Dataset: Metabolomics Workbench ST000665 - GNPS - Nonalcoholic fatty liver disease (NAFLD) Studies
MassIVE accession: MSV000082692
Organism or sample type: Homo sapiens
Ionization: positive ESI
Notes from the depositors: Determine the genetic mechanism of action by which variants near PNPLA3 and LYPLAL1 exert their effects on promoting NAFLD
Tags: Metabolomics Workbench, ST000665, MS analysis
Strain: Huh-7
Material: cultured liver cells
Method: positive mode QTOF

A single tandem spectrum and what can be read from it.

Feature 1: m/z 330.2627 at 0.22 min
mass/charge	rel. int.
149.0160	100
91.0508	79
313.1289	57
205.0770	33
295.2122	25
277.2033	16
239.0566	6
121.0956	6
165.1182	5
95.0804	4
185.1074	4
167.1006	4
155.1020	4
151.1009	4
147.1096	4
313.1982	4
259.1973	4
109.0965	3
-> Ion formula probably C18H36NO4+. This scan alone may not settle the call. Much of the strong signal is not assigned to this ion.
